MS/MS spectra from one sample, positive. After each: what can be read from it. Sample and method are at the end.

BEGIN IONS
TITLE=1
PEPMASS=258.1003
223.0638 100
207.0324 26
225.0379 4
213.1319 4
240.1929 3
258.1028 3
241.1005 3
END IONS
Reads as siloxane background ion. Estimated probability 0.95. Elutes at 1019 s.

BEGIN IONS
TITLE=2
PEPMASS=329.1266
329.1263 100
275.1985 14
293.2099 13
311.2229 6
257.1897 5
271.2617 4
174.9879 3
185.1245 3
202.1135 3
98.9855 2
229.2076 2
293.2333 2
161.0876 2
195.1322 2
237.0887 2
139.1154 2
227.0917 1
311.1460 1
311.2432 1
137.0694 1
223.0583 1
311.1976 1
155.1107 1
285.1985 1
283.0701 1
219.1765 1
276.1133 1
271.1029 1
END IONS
Tentative composition C19H18N2NaO2+. Another ion of the same compound would help confirm this. Elutes at 1019 s.

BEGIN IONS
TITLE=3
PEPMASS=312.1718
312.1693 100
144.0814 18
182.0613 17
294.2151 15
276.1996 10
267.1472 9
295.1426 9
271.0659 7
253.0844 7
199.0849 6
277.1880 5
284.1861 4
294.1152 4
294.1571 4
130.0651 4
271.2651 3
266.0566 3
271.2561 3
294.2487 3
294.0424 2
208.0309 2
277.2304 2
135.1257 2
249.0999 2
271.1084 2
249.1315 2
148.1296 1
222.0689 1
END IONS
Tentative composition C18H22N3O2+. Elutes at 1022 s.

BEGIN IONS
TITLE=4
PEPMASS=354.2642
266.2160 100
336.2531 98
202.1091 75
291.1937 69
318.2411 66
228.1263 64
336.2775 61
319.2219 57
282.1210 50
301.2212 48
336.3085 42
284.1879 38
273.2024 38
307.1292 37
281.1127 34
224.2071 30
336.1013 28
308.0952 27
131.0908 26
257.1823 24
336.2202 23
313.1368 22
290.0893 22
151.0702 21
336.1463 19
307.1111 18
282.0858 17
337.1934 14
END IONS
Neutral losses: H2O to 336.2531, 2 H2O to 318.2411. No formula scored well. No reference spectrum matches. Elutes at 1008 s.

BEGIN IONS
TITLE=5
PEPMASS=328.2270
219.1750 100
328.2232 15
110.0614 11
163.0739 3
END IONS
Tentative composition C21H30NO2+. Estimated probability 0.77. Elutes at 1028 s.
Peak assignments: 219.1750 C15H23O+; 110.0614 C6H8NO+
Possible structures for C21H29NO2 [M+H]+ (probability): Norelgestromin, C#CC1(O)CCC2C3CCC4=CC(=NO)CCC4C3CCC21CC 8%; 2,6-ditert-butyl-4-[(4-hydroxyanilino)methyl]phenol, CC(C)(C)c1cc(CNc2ccc(O)cc2)cc(C(C)(C)C)c1O 5%; none of these 87%

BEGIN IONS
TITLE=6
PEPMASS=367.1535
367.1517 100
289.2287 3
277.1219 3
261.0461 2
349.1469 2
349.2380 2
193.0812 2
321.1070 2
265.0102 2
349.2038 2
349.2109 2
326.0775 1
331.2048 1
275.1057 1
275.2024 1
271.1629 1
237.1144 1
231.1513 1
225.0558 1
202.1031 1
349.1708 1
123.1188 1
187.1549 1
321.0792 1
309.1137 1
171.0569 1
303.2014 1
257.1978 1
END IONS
The ion is C20H24NaO5+. Another ion of the same compound would help confirm this. Elutes at 1028 s.

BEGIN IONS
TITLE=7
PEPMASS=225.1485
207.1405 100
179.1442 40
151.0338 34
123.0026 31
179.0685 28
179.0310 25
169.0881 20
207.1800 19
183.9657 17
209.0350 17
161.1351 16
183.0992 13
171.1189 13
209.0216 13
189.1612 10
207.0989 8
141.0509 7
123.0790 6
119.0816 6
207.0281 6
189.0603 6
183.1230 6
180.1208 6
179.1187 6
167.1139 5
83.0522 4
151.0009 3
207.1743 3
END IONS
Ion C13H21O3+, likely [M+H]+ of C13H20O3; structure open. Elutes at 998 s.

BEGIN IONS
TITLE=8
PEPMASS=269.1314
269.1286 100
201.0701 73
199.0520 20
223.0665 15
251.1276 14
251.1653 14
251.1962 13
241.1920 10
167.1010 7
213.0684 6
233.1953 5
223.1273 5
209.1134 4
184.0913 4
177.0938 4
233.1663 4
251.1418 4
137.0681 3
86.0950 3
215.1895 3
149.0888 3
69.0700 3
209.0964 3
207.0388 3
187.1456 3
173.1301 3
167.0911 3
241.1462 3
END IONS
Neutral losses: C5H8 to 201.0701. Ranked ion formulas (unconfirmed): C13H21N2O2S+ (42% of fragment height). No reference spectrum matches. Elutes at 999 s.

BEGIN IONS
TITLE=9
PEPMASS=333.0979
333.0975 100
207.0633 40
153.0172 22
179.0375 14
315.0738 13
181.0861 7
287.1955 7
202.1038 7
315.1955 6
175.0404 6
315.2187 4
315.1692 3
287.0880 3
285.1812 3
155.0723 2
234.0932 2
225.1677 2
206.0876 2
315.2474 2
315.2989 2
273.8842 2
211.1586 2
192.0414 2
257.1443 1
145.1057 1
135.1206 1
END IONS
Tentative composition C17H17O7+. Elutes at 993 s.

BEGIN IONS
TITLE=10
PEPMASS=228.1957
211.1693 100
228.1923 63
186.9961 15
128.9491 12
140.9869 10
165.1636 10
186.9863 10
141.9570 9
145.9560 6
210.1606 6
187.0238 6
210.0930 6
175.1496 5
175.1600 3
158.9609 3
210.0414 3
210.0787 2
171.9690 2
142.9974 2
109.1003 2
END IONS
Neutral losses: NH3 to 211.1693. Ranked ion formulas (unconfirmed): C13H26NO2+ (35% of fragment height). The first would be C13H25NO2 as [M+H]+. Assuming C13H26NO2+: fragment formulas: 211.1693 C13H23O2+, 175.1496 C13H19+, 165.1636 C12H21+. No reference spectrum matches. Elutes at 1003 s.

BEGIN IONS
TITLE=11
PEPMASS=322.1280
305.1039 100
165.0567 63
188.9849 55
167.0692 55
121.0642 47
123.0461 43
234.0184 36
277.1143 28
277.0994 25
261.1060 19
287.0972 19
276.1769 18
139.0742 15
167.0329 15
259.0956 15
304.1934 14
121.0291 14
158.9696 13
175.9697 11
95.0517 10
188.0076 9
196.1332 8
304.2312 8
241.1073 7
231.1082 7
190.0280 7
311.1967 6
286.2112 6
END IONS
Tentative composition C16H20NO6+. Estimated probability 0.57. Elutes at 1000 s.
Peak assignments: 305.1039 C16H17O6+; 259.0956 C15H15O4+; 241.1073 C12H17O5+; 167.0692 C9H11O3+; 167.0329 C8H7O4+; 139.0742 C8H11O2+; 121.0642 C8H9O+; 121.0291 C7H5O2+

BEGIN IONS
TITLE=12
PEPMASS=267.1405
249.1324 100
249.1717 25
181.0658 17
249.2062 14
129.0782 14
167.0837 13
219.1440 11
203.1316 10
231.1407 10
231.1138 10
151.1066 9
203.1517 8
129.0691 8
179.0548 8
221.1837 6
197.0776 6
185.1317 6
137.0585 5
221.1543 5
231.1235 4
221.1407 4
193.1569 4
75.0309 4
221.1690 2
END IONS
By mass alone: 151.1066 C5H15N2O3+. Ranked ion formulas (unconfirmed): C15H23O2S+ (38% of fragment height). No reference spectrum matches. Elutes at 1001 s.

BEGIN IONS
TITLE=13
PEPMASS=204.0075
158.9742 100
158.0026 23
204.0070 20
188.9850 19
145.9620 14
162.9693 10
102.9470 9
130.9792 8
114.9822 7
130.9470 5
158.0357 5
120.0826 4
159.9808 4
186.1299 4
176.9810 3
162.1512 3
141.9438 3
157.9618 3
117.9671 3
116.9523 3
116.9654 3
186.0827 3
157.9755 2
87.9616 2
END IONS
Reads as inorganic or metal-containing ion. Estimated probability 0.80. Elutes at 998 s.

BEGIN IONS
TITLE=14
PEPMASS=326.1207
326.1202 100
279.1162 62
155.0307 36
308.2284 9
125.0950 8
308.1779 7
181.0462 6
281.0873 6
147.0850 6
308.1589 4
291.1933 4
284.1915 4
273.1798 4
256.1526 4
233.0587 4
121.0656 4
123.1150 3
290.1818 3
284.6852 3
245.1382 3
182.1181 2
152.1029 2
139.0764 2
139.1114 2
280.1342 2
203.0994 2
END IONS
Tentative composition C13H21NNaO7+. This scan alone may not settle the call. Elutes at 1023 s.

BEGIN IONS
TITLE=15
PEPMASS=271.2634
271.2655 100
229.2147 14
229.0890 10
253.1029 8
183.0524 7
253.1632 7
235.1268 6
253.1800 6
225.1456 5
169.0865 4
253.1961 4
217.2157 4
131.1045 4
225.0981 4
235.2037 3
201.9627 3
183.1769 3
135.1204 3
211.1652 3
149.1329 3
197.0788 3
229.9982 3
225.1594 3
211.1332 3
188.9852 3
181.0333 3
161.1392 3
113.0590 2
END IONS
Tentative composition C17H35O2+. Elutes at 1004 s.

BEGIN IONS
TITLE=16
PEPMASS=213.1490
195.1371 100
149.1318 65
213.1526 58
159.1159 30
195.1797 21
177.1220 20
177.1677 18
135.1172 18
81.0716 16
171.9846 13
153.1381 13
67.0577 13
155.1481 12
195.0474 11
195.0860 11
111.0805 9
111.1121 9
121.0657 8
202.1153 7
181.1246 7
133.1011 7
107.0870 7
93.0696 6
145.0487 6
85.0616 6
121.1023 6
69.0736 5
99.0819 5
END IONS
Neutral losses: CH2O2 + H2O to 149.1318. Ranked ion formulas (unconfirmed): C12H21O3+ (45% of fragment height). Assuming C12H21O3+: assigned ions: 195.1371 C12H19O2+, 159.1159 C12H15+, 149.1318 C11H17+, 135.1172 C10H15+, 133.1011 C10H13+, 121.1023 C9H13+, 111.0805 C7H11O+, 107.0870 C8H11+, 99.0819 C6H11O+, 93.0696 C7H9+, 81.0716 C6H9+. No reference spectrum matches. Elutes at 1027 s.

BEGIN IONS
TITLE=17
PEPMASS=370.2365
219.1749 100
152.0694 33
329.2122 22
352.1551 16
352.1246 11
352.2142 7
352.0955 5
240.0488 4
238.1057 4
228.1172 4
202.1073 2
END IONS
Ranked ion formulas (unconfirmed): C23H32NO3+ (53% of fragment height). The first would be C23H31NO3 as [M+H]+. Assuming C23H32NO3+: assigned ions: 329.2122 C21H29O3+, 219.1749 C15H23O+, 152.0694 C8H10NO2+. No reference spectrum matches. Elutes at 1016 s.

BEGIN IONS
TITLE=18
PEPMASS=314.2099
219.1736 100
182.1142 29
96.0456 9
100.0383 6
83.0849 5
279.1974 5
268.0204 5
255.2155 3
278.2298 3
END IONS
By mass alone: 83.0849 C6H11+. Ranked ion formulas (unconfirmed): C20H28NO2+ (57% of fragment height). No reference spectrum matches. Elutes at 999 s.

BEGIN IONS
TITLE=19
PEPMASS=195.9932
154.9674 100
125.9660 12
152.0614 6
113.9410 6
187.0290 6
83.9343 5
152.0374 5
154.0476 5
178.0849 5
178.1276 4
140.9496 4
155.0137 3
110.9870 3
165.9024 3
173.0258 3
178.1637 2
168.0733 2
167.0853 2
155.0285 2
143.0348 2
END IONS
Reads as inorganic or metal-containing ion. Estimated probability 0.80. Elutes at 1012 s.

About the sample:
Mass spectrometer: TripleTOF 5600
This injection: treatment: 5.13 M NaCl; run type: medium control; material: culture medium; method: TripleTOF 5600+ positive, Phenyl-Hexyl nanoLC
Data set: Untargeted Metabolomics of cell-free extracts from Aspergillus sydowii grown under low- and high-salt conditions
